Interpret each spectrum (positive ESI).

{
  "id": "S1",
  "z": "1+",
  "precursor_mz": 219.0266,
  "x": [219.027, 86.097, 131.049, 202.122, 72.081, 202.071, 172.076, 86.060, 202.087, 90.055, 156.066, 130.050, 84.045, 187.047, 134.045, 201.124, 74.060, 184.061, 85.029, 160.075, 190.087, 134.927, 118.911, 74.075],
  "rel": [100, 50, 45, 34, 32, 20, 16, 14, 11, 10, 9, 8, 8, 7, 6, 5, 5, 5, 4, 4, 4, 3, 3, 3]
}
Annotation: No annotation. Observed at 38 s.

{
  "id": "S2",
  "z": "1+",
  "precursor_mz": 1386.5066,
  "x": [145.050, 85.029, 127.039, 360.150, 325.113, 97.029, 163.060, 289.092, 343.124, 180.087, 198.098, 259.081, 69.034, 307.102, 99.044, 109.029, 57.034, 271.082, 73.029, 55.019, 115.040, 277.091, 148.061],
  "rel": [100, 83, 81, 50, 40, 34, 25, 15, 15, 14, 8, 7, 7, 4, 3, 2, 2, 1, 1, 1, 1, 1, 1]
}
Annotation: Not annotated. Observed at 43 s.

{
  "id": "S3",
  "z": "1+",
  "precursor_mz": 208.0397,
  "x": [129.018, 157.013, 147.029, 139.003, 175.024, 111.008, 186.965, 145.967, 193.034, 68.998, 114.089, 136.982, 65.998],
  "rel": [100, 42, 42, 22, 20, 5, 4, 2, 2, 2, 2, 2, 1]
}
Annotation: Unknown. Observed at 58 s.

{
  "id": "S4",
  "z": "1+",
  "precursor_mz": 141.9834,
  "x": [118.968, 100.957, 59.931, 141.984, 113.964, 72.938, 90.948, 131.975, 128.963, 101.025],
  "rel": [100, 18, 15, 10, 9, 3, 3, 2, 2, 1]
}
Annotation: Reads as inorganic or metal-containing ion. Estimated probability 0.80. Observed at 855 s.

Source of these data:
Acquired on: Q Exactive
Material: Ketchup
Method: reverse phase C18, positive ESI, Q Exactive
Extract: methanol-water 1:1
Study: Burger ingredients common human diet
Keywords: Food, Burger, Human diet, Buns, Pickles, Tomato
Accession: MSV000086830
